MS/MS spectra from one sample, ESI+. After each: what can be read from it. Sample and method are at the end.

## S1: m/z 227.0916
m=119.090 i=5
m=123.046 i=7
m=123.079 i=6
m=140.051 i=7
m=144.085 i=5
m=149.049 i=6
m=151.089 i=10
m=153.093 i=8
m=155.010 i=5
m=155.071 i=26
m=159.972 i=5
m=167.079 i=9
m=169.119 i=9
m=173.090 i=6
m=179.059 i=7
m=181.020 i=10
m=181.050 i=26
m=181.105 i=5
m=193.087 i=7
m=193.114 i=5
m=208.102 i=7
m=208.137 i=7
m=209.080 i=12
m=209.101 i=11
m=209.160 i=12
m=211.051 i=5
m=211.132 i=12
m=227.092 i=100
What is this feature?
Ion formula probably C11H15O5+. Retention time: 2.4 min.

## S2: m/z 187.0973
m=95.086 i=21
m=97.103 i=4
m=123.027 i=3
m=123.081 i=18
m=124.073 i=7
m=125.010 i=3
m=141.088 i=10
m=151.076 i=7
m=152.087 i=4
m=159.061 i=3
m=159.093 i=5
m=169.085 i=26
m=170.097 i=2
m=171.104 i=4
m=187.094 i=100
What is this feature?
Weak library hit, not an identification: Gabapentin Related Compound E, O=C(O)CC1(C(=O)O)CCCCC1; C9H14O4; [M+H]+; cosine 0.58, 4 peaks. Tentative formulas, best first: C9H15O4+ 0.86. If right, neutral C9H14O4, [M+H]+. Assuming C9H15O4+: peaks explained: 169.085 C9H13O3+, 151.076 C9H11O2+, 123.081 C8H11O+, 97.103 C7H13+, 95.086 C7H11+. Precursor loses 2 H2O to 151.076, CH2O2 + H2O to 123.081. Retention time: 2.4 min.

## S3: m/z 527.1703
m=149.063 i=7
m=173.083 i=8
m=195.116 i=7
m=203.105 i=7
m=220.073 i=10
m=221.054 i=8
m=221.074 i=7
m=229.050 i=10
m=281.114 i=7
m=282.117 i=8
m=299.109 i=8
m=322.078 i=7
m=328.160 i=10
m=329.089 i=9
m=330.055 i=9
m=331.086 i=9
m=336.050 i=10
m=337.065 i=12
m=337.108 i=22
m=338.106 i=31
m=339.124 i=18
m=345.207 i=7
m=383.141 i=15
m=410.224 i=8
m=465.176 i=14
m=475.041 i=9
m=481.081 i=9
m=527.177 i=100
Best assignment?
Ion formula probably C22H32NaO13+. This ion alone may not settle the call. Estimated probability 0.68. Retention time: 2.4 min.
Fragment ions: 281.114 = C16H18NaO3+; 299.109 = C12H20NaO7+; 329.089 = C14H17O9+; 331.086 = C10H19O12+; 465.176 = C21H30NaO10+; 527.177 = C22H32NaO13+ (precursor)

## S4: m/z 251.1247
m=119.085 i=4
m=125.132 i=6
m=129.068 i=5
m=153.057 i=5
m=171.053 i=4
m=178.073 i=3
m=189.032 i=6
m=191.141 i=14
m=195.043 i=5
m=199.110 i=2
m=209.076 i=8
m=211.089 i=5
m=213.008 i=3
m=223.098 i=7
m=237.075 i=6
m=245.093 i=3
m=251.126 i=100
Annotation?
Ion formula probably C12H20NaO4+. This ion alone may not settle the call. Retention time: 2.4 min.

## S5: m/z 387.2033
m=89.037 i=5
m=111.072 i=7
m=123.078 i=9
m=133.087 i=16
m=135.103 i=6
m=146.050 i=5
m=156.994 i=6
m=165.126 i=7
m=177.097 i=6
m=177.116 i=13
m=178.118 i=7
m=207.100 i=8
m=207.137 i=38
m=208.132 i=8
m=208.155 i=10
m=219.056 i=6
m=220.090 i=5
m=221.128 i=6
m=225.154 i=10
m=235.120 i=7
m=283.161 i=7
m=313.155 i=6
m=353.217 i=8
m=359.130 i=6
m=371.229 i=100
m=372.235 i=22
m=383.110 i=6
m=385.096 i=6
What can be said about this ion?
Ion formula probably C19H31O8+. A better scan would help confirm this. Some main peaks are unassigned, so the spectrum may be mixed. Retention time: 2.4 min.

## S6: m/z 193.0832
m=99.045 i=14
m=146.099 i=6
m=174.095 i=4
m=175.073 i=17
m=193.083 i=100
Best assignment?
Ion formula probably C9H14NaO3+. Estimated probability 0.64. Retention time: 2.4 min.
Fragment ions: 99.045 = C5H7O2+; 175.073 = C9H12NaO2+; 193.083 = C9H14NaO3+ (precursor)

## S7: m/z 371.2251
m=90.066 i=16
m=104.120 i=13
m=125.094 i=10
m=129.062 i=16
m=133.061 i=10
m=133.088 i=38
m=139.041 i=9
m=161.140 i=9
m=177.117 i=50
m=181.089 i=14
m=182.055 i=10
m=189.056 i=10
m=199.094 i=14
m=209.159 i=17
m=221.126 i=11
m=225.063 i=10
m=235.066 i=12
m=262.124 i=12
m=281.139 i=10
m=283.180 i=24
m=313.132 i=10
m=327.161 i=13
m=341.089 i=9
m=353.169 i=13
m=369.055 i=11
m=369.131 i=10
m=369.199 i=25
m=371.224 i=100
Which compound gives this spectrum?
Ion formula C16H35O9+; adduct and structure open. A better scan would help confirm this. Some main peaks are unassigned, so the spectrum may be mixed. Retention time: 2.5 min.

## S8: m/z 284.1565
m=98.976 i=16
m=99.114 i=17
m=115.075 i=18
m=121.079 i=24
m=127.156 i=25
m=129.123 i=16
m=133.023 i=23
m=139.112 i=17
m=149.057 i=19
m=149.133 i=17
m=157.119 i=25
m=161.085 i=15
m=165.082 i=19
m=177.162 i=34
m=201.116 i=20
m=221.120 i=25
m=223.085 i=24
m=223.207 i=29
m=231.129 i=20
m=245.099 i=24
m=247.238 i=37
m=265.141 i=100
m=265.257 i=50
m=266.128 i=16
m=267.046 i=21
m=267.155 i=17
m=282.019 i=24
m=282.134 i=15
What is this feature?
Ion formula probably C15H23O5+. The selected precursor is its M+1 isotope peak. Retention time: 2.5 min.

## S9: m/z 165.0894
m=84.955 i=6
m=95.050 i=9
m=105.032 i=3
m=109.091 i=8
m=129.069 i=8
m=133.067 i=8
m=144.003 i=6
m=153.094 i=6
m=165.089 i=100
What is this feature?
Ion formula probably C10H13O2+. A better scan would help confirm this. Retention time: 2.5 min.

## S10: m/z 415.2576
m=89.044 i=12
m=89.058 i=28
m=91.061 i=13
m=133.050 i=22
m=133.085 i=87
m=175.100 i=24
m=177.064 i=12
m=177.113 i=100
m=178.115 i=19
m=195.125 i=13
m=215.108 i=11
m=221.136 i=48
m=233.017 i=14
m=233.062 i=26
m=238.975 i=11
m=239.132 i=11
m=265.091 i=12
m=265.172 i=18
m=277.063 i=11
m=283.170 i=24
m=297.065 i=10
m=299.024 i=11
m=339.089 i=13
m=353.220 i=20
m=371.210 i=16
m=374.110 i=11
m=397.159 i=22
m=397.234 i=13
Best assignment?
Ion formula C18H39O10+; adduct and structure open. A better scan would help confirm this. Retention time: 2.6 min.

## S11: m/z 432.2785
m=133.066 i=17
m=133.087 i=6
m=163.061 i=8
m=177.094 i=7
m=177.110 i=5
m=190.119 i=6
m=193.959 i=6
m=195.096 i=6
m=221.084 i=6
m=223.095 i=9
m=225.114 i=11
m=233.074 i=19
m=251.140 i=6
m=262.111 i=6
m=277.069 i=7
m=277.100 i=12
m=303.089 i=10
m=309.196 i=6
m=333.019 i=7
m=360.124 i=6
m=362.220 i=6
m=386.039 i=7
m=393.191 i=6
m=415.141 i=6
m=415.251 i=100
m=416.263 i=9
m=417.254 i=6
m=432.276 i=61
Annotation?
[M+NH4]+ of C18H38O10; best candidate, uncertain: Nonaethylene glycol, OCCOCCOCCOCCOCCOCCOCCOCCOCCO. A better scan would help confirm this. Estimated probability 0.61. Retention time: 2.6 min.
Fragment ions: 133.066 = C9H9O+; 133.087 = C6H13O3+; 163.061 = C6H11O5+; 223.095 = C12H15O4+; 225.114 = C12H17O4+; 362.220 = C17H32NO7+; 415.251 = C18H39O10+; 432.276 = C18H42NO10+ (precursor)
Structure candidates for C18H38O10 [M+NH4]+, most likely first: 0.61 Nonaethylene glycol, OCCOCCOCCOCCOCCOCCOCCOCCOCCO; 0.39 something else

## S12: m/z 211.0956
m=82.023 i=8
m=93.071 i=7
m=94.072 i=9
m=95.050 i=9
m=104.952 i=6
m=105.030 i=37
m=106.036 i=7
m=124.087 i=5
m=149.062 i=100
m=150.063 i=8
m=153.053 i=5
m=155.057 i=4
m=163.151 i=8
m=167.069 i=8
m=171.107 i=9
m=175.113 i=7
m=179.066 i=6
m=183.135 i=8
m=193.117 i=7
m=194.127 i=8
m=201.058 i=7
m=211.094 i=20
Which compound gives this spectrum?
[M+H]+ of C11H14O4, probably 2-(2-Hydroxyethoxy)ethyl benzoate, O=C(OCCOCCO)c1ccccc1. Likely class: Benzene and substituted derivatives. A better scan would help confirm this. Estimated probability 0.71. Retention time: 2.6 min.
Fragment ions: 93.071 = C7H9+; 95.050 = C6H7O+; 149.062 = C9H9O2+; 167.069 = C9H11O3+
Structure candidates for C11H14O4 [M+H]+, most likely first: 0.71 2-(2-Hydroxyethoxy)ethyl benzoate, O=C(OCCOCCO)c1ccccc1; 0.29 something else

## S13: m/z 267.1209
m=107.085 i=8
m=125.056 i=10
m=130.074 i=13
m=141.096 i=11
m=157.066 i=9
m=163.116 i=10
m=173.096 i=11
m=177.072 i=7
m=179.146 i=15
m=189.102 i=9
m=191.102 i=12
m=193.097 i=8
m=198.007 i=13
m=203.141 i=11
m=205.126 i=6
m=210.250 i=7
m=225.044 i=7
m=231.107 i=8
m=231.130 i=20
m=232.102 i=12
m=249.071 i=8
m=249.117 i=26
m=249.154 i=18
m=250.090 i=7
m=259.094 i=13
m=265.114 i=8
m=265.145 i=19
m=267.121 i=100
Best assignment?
Ion formula probably C14H19O5+. A better scan would help confirm this. Retention time: 2.6 min.

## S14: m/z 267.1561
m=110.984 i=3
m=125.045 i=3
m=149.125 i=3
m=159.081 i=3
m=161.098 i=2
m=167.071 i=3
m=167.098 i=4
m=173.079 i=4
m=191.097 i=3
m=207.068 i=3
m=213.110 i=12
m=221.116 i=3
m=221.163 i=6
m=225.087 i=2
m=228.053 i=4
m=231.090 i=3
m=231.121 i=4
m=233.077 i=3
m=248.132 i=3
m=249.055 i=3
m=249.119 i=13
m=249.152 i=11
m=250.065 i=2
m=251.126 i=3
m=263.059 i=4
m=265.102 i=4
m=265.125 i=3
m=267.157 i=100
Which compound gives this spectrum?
Ion formula probably C15H23O4+. A better scan would help confirm this. Retention time: 2.6 min.

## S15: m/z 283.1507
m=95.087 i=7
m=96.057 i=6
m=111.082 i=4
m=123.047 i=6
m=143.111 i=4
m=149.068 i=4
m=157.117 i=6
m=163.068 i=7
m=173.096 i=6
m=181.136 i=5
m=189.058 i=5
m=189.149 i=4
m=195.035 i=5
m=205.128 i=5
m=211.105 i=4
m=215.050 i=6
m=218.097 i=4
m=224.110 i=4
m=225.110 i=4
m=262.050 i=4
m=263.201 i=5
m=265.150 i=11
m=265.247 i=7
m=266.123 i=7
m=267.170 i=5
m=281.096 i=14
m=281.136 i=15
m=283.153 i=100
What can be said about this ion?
Ion formula probably C15H23O5+. A better scan would help confirm this. Retention time: 2.6 min.

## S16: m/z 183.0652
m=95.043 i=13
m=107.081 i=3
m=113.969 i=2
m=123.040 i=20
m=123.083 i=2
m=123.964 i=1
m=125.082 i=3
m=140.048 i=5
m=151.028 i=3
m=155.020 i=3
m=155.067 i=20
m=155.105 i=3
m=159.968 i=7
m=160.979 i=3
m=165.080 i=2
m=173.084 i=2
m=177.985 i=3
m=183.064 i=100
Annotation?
Ion formula probably C9H11O4+. Retention time: 2.6 min.

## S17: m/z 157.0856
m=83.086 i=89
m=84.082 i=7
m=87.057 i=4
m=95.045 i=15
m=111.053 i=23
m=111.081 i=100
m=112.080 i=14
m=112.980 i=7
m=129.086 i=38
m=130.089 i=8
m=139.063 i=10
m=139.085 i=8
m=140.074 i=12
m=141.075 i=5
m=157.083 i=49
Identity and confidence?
Likely formula C8H12O3 ([M+H]+, ion C8H13O3+). A better scan would help confirm this. Estimated probability 0.77. Retention time: 2.6 min.
Fragment ions: 83.086 = C6H11+; 111.081 = C7H11O+

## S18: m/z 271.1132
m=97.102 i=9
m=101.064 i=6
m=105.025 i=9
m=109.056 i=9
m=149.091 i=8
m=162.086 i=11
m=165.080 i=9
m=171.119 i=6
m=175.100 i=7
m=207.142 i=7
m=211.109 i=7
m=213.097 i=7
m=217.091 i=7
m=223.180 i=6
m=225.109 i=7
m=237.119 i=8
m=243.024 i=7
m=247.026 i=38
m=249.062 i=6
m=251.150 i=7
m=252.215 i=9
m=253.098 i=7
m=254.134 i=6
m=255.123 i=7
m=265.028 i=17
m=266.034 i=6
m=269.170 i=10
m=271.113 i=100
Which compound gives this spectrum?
Ion formula C11H20NaO6+; adduct and structure open. This ion alone may not settle the call. Retention time: 2.6 min.

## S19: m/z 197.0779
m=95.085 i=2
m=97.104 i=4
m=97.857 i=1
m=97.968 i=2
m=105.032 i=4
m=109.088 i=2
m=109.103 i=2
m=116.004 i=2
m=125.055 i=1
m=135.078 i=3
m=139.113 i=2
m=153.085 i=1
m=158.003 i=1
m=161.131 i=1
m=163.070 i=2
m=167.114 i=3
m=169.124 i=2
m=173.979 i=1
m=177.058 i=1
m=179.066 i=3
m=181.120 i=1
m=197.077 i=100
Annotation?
Precursor loses H2O to 179.066. Small ions: 109.103 C8H13+. Retention time: 2.6 min.

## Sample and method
Organism: Homo sapiens
Mass spectrometer: maXis
Extract: 80% methanol
Method: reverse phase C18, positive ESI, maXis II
Clinical group: deceased
Treatment: decomposition of donor body outdoors
Material: skin swab
Study: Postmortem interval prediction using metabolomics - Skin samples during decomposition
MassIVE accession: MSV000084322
